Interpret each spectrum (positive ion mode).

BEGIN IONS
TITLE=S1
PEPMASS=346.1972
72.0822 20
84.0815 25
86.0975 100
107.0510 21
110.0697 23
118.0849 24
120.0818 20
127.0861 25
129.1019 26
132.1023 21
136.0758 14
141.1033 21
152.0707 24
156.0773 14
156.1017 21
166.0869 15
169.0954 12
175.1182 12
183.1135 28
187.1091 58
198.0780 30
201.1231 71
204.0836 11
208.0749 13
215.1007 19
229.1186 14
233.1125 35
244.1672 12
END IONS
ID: Ion formula C15H28N3O6+; adduct and structure open. Retention time: 3.1 min.
Annotated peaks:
  84.0815 C5H10N+
  120.0818 C8H10N+
  127.0861 C6H11N2O+
  129.1019 C6H13N2O+
  132.1023 C6H14NO2+
  136.0758 C8H10NO+
  141.1033 C7H13N2O+
  152.0707 C8H10NO2+
  156.0773 C6H10N3O2+
  156.1017 C8H14NO2+
  166.0869 C9H12NO2+
  183.1135 C9H15N2O2+
  198.0780 C12H10N2O+•
  201.1231 C9H17N2O3+
  229.1186 C10H17N2O4+
  233.1125 C9H17N2O5+

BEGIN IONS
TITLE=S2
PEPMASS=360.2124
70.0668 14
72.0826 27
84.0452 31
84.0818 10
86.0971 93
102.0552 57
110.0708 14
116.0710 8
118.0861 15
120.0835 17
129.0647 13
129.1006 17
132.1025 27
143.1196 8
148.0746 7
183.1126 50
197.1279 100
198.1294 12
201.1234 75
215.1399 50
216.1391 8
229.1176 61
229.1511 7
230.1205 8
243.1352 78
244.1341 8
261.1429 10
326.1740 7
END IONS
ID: Tentatively Glu-Leu-Val, CC(C)CC(NC(=O)C(N)CCC(=O)O)C(=O)NC(C(=O)O)C(C)C or a related isomer (C16H29N3O6, [M+H]+). Retention time: 3.1 min.
Possible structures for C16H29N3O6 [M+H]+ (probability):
  Val-Glu-Leu, CC(C)CC(NC(=O)C(CCC(=O)O)NC(=O)C(N)C(C)C)C(=O)O (0.11)
  Glu-Leu-Val, CC(C)CC(NC(=O)C(N)CCC(=O)O)C(=O)NC(C(=O)O)C(C)C (0.06)
  Val-Glu-Ile, CCC(C)C(NC(=O)C(CCC(=O)O)NC(=O)C(N)C(C)C)C(=O)O (0.06)
  Glu-Val-Leu, CC(C)CC(NC(=O)C(NC(=O)C(N)CCC(=O)O)C(C)C)C(=O)O (0.04)
  Glu-Ile-Val, CCC(C)C(NC(=O)C(N)CCC(=O)O)C(=O)NC(C(=O)O)C(C)C (0.03)
  none of these (0.70)
Annotated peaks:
  84.0452 C4H6NO+
  84.0818 C5H10N+
  86.0971 C5H12N+
  102.0552 C4H8NO2+
  110.0708 C5H8N3+
  116.0710 C5H10NO2+
  118.0861 C5H12NO2+
  132.1025 C6H14NO2+
  183.1126 C9H15N2O2+
  197.1279 C10H17N2O2+
  201.1234 C9H17N2O3+
  215.1399 C10H19N2O3+
  216.1391 C14H18NO+
  229.1176 C10H17N2O4+
  244.1341 C15H18NO2+

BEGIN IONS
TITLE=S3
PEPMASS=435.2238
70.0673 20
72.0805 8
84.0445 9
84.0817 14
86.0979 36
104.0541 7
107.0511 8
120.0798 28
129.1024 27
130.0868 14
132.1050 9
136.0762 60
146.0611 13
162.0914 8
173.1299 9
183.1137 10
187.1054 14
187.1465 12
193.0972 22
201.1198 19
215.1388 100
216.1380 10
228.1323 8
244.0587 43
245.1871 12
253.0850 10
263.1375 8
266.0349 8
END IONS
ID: Ion C21H31N4O6+, likely [M+H]+ of C21H30N4O6; structure open. A better scan would help confirm this. Retention time: 3.1 min.
Possible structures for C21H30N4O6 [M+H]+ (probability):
  CC(C)C(NC(=O)C1CCCN1C(=O)C(Cc1ccc(O)cc1)NC(=O)CN)C(=O)O (in silico) (0.11)
  CC(C)C(NC(=O)C1CCCN1C(=O)CNC(=O)C(N)Cc1ccc(O)cc1)C(=O)O (in silico) (0.05)
  none of these (0.84)
Annotated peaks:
  72.0805 C4H10N+
  84.0445 C4H6NO+
  84.0817 C5H10N+
  129.1024 C6H13N2O+
  130.0868 C6H12NO2+
  136.0762 C8H10NO+
  146.0611 C9H8NO+
  162.0914 C10H12NO+
  183.1137 C9H15N2O2+
  193.0972 C10H13N2O2+
  215.1388 C10H19N2O3+
  216.1380 C14H18NO+
  244.0587 C11H8N4O3+•
  245.1871 C12H25N2O3+

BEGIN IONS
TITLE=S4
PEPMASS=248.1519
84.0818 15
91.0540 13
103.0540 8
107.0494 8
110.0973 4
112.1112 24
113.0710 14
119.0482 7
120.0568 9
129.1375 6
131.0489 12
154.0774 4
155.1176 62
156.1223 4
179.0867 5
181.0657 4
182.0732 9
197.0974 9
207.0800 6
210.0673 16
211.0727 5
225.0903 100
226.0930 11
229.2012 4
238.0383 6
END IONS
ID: Fragments with one fitting formula: 155.1176 C8H15N2O+, 113.0710 C5H9N2O+. Retention time: 3.2 min.

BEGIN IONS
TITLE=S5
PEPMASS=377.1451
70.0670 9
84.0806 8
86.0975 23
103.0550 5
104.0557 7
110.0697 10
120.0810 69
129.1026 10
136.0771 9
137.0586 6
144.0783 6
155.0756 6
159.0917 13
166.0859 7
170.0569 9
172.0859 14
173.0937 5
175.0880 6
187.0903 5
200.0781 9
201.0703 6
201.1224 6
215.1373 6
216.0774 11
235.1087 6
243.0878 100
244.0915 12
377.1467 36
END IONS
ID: [M+H]+ of C17H20N4O6; probably Riboflavin, Cc1cc2nc3c(=O)[nH]c(=O)nc-3n(CC(O)C(O)C(O)CO)c2cc1C or a near isomer. Class: Pteridines and derivatives. Retention time: 3.2 min.
Possible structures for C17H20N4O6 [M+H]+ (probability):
  Riboflavin, Cc1cc2nc3c(=O)[nH]c(=O)nc-3n(CC(O)C(O)C(O)CO)c2cc1C (0.39)
  Cc1cc2nc3[nH]c(=O)n(CC(O)C(O)C(O)CO)c(=O)c3nc2cc1C (0.09)
  Cc1cc2nc(-c3nnco3)c(=O)n(CC(O)C(O)C(O)CO)c2cc1C (0.08)
  Cc1cccc2c1nc1c(=O)n(C)c(=O)nc-1n2CC(O)C(O)C(O)CO (0.06)
  none of these (0.38)
Annotated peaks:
  84.0806 C5H10N+
  103.0550 C8H7+
  120.0810 C8H10N+
  129.1026 C6H13N2O+
  159.0917 C10H11N2+
  166.0859 C9H12NO2+
  170.0569 C6H8N3O3+
  216.0774 C11H10N3O2+
  235.1087 C12H15N2O3+
  243.0878 C12H11N4O2+
  377.1467 C17H21N4O6+ (precursor)

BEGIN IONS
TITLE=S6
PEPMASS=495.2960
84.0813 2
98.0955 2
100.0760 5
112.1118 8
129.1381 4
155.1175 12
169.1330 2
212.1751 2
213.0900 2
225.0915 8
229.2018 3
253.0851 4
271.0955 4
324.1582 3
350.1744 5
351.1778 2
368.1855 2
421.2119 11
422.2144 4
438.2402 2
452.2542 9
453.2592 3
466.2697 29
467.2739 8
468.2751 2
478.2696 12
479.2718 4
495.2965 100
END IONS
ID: Ion C28H39N4O4+, likely [M+H]+ of C28H38N4O4; structure open. Class: Macrolactams. Retention time: 3.2 min.
Possible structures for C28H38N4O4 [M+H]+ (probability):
  O=C1CC2NCCCNCCCCN(CCCN1)C(=O)CCc1ccc(O)c(c1)Oc1ccc2cc1 (in silico) (0.17)
  none of these (0.83)
Annotated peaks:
  84.0813 C5H10N+
  98.0955 C6H12N+
  100.0760 C5H10NO+
  112.1118 C7H14N+
  129.1381 C7H17N2+
  155.1175 C8H15N2O+
  169.1330 C9H17N2O+
  212.1751 C11H22N3O+
  225.0915 C15H13O2+
  229.2018 C11H25N4O+
  271.0955 C14H13N3O3+•
  350.1744 C22H24NO3+
  368.1855 C22H26NO4+
  421.2119 C25H29N2O4+
  438.2402 C25H32N3O4+
  452.2542 C26H34N3O4+
  466.2697 C27H36N3O4+
  478.2696 C28H36N3O4+
  495.2965 C28H39N4O4+ (precursor)

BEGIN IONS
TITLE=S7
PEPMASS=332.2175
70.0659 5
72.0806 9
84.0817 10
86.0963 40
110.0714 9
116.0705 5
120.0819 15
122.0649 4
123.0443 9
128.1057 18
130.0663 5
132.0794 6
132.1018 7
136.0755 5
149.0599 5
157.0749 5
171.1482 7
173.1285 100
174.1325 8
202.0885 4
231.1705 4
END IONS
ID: Ion C15H30N3O5+, likely [M+H]+ of C15H29N3O5; structure open. A better scan would help confirm this. Retention time: 3.3 min.
Annotated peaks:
  70.0659 C4H8N+
  72.0806 C4H10N+
  84.0817 C5H10N+
  86.0963 C5H12N+
  110.0714 C5H8N3+
  116.0705 C5H10NO2+
  123.0443 C7H7O2+
  132.1018 C6H14NO2+
  136.0755 C8H10NO+
  149.0599 C9H9O2+
  173.1285 C8H17N2O2+
  231.1705 C11H23N2O3+

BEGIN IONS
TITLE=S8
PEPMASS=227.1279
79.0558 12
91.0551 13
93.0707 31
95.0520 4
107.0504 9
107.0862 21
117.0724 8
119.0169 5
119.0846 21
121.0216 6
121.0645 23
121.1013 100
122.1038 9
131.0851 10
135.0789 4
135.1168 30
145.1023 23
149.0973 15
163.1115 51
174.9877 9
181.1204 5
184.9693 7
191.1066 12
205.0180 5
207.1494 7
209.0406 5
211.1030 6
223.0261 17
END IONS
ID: Ion C12H19O4+, likely [M+H]+ of C12H18O4; structure open. Retention time: 3.4 min.
Possible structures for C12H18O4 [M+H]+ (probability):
  12-hydroxyjasmonic acid, O=C(O)CC1CCC(=O)C1CC=CCCO (0.16)
  5-[4-(5-oxooxolan-2-yl)butyl]oxolan-2-one, O=C1CCC(CCCCC2CCC(=O)O2)O1 (0.10)
  3-(2-oxo-1-oxaspiro[4.5]decan-4-yl)propanoic acid, O=C(O)CCC1CC(=O)OC12CCCCC2 (0.03)
  none of these (0.71)
Annotated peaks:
  91.0551 C7H7+
  93.0707 C7H9+
  107.0862 C8H11+
  119.0846 C9H11+
  121.0645 C8H9O+
  121.1013 C9H13+
  131.0851 C10H11+
  135.1168 C10H15+
  163.1115 C11H15O+
  191.1066 C12H15O2+

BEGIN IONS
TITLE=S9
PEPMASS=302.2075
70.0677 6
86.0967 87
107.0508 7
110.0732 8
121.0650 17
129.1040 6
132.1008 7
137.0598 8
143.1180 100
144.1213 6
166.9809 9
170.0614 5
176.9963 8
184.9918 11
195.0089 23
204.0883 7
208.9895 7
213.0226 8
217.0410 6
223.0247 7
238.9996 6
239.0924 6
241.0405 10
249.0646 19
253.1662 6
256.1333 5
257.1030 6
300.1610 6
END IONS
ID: Ion formula probably C14H28N3O4+. Class: Carboxylic acids and derivatives. Retention time: 3.4 min.
Possible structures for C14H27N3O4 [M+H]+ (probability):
  Gly-Ile-Ile, CCC(C)C(NC(=O)C(NC(=O)CN)C(C)CC)C(=O)O (0.09)
  Gly-Ile-Leu, CCC(C)C(NC(=O)CN)C(=O)NC(CC(C)C)C(=O)O (0.06)
  Gly-Leu-Ile, CCC(C)C(NC(=O)C(CC(C)C)NC(=O)CN)C(=O)O (0.06)
  Ile-Gly-Ile, CCC(C)C(N)C(=O)NCC(=O)NC(C(=O)O)C(C)CC (0.05)
  CC(C)CC(N)C(=O)NCC(=O)NC(CC(C)C)C(=O)O (0.05)
  none of these (0.69)
Annotated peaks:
  86.0967 C5H12N+
  121.0650 C8H9O+
  137.0598 C8H9O2+
  143.1180 C7H15N2O+

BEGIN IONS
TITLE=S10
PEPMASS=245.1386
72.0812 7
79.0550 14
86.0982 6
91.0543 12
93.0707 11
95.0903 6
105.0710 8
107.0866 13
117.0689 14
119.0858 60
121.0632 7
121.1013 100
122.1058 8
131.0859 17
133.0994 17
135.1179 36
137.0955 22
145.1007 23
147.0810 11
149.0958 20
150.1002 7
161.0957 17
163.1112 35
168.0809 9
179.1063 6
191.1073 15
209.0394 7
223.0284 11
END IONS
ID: Ion formula probably C12H21O5+. Retention time: 3.4 min.
Annotated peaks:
  79.0550 C6H7+
  91.0543 C7H7+
  93.0707 C7H9+
  119.0858 C9H11+
  121.1013 C9H13+
  131.0859 C10H11+
  135.1179 C10H15+
  137.0955 C9H13O+
  145.1007 C11H13+
  147.0810 C10H11O+
  149.0958 C10H13O+
  161.0957 C11H13O+
  163.1112 C11H15O+
  179.1063 C11H15O2+
  191.1073 C12H15O2+

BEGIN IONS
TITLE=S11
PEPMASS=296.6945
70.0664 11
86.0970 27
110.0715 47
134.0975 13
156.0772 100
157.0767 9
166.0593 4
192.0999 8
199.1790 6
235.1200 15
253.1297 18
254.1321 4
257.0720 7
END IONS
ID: Fragments with one fitting formula: 86.0970 C5H12N+. Commonly read as 86.0970 (leucine or isoleucine immonium), though other structures fit. Retention time: 3.5 min.

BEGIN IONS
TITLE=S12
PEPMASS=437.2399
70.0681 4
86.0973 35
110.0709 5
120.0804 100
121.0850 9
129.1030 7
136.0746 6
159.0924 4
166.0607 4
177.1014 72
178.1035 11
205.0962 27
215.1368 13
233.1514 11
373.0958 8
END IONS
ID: Ion C21H33N4O6+, likely [M+H]+ of C21H32N4O6; structure open. Class: Polypeptides. A better scan would help confirm this. Retention time: 3.5 min.
Annotated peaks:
  86.0973 C5H12N+
  110.0709 C5H8N3+
  120.0804 C8H10N+
  129.1030 C6H13N2O+
  159.0924 C10H11N2+
  166.0607 C7H8N3O2+
  177.1014 C10H13N2O+
  233.1514 C13H19N3O+•

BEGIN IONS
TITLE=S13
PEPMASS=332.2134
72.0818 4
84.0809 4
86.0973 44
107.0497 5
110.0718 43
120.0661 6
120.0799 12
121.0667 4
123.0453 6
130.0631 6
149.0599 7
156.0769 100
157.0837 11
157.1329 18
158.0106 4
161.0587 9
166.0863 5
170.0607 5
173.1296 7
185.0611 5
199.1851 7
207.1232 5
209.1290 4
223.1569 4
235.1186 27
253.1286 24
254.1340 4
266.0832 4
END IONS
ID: Fragments with one fitting formula: 156.0769 C6H10N3O2+, 120.0661 C4H10NO3+. Retention time: 3.6 min.

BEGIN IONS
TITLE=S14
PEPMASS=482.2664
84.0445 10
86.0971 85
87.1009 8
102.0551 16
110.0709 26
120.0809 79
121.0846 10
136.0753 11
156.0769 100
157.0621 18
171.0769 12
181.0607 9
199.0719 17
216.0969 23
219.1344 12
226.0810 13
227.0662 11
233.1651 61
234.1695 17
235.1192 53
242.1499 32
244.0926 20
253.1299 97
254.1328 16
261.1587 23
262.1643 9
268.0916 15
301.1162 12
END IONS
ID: Fragments with one fitting formula: 171.0769 C7H11N2O3+, 156.0769 C6H10N3O2+, 136.0753 C8H10NO+, 120.0809 C8H10N+, 110.0709 C5H8N3+, 102.0551 C4H8NO2+, 84.0445 C4H6NO+. Commonly read as 120.0809 (phenylalanine immonium), 110.0709 (histidine immonium), though other structures fit. Retention time: 3.6 min.

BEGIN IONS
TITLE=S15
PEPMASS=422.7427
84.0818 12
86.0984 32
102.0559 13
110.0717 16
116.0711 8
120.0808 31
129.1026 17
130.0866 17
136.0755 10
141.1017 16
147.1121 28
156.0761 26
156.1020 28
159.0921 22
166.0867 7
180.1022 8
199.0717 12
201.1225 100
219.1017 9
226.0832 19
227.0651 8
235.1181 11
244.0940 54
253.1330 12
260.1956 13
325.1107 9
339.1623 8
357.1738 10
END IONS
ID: Fragments with one fitting formula: 166.0867 C9H12NO2+, 159.0921 C10H11N2+, 156.1020 C8H14NO2+, 136.0755 C8H10NO+, 130.0866 C6H12NO2+, 129.1026 C6H13N2O+, 120.0808 C8H10N+, 116.0711 C5H10NO2+, 110.0717 C5H8N3+. Commonly read as 159.0921 (tryptophan immonium), 120.0808 (phenylalanine immonium), 110.0717 (histidine immonium), though other structures fit. Retention time: 3.6 min.

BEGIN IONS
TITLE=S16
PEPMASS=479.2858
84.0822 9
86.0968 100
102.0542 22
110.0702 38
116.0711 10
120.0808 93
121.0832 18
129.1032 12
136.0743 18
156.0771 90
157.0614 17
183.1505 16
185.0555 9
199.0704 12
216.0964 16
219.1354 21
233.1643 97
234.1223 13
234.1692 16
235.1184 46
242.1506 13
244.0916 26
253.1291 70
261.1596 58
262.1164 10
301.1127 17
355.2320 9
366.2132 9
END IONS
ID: Ion formula probably C24H39N4O6+. Retention time: 3.6 min.
Annotated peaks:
  86.0968 C5H12N+
  102.0542 C4H8NO2+
  116.0711 C5H10NO2+
  120.0808 C8H10N+
  129.1032 C6H13N2O+
  136.0743 C6H8N4+•
  156.0771 C6H10N3O2+
  157.0614 C6H9N2O3+
  185.0555 C7H9N2O4+
  233.1643 C14H21N2O+
  242.1506 C11H20N3O3+
  253.1291 C11H17N4O3+
  261.1596 C15H21N2O2+

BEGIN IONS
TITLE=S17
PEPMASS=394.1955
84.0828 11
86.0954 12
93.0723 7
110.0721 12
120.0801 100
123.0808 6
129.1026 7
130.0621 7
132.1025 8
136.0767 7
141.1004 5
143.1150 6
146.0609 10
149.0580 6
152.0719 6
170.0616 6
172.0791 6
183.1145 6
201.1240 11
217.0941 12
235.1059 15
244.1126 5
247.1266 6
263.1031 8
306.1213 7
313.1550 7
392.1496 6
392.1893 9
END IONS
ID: Ion formula probably C19H28N3O6+. A better scan would help confirm this. Retention time: 3.7 min.
Possible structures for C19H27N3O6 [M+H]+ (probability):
  Leu-Asp-Phe, CC(C)CC(N)C(=O)NC(CC(=O)O)C(=O)NC(Cc1ccccc1)C(=O)O (0.25)
  Ile-Asp-Phe, CCC(C)C(N)C(=O)NC(CC(=O)O)C(=O)NC(Cc1ccccc1)C(=O)O (0.04)
  none of these (0.71)
Annotated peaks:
  110.0721 C5H8N3+
  120.0801 C8H10N+
  123.0808 C8H11O+
  129.1026 C6H13N2O+
  130.0621 C4H8N3O2+
  132.1025 C6H14NO2+
  136.0767 C8H10NO+
  146.0609 C9H8NO+
  201.1240 C9H17N2O3+
  244.1126 C18H14N+
  263.1031 C13H15N2O4+
  313.1550 C18H21N2O3+

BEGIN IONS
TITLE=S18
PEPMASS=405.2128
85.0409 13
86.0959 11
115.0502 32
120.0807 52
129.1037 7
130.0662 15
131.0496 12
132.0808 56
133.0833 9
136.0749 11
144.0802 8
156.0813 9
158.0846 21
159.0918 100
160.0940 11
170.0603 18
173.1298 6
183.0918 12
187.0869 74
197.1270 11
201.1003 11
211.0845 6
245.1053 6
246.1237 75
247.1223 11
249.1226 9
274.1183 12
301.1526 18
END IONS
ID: Tentatively CCC(C)C(NC(=O)C(Cc1c[nH]c2ccccc12)NC(=O)C(N)CO)C(=O)O or a related isomer (C20H28N4O5, [M+H]+). Class: Carboxylic acids and derivatives. Retention time: 3.7 min.
Possible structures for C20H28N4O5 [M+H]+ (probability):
  CCC(C)C(NC(=O)C(Cc1c[nH]c2ccccc12)NC(=O)C(N)CO)C(=O)O (0.18)
  CC(C)CC(NC(=O)C(Cc1c[nH]c2ccccc12)NC(=O)C(N)CO)C(=O)O (0.10)
  none of these (0.72)
Annotated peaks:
  86.0959 C5H12N+
  115.0502 C4H7N2O2+
  120.0807 C8H10N+
  130.0662 C9H8N+
  131.0496 C9H7O+
  132.0808 C9H10N+
  136.0749 C8H10NO+
  144.0802 C10H10N+
  156.0813 C11H10N+
  158.0846 C10H10N2+•
  159.0918 C10H11N2+
  170.0603 C11H8NO+
  183.0918 C12H11N2+
  187.0869 C11H11N2O+
  246.1237 C13H16N3O2+
  247.1223 C17H15N2+
  249.1226 C13H17N2O3+
  274.1183 C14H16N3O3+

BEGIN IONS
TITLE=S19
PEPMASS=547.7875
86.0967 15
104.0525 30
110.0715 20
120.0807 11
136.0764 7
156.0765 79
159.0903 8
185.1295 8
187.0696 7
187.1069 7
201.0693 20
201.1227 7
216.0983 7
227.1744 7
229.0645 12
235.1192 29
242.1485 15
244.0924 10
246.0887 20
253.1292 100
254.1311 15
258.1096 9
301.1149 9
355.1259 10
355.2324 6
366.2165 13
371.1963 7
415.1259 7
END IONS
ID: Fragments with one fitting formula: 156.0765 C6H10N3O2+, 120.0807 C8H10N+, 110.0715 C5H8N3+, 86.0967 C5H12N+. Commonly read as 110.0715 (histidine immonium), 86.0967 (leucine or isoleucine immonium), though other structures fit. Retention time: 3.8 min.

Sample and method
Organism or sample type: Mus musculus
Acquired on: maXis
Preparation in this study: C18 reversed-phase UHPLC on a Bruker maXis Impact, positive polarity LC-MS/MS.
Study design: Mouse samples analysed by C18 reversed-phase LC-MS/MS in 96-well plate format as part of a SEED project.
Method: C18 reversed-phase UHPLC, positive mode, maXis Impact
Title: SEED - select analysis files
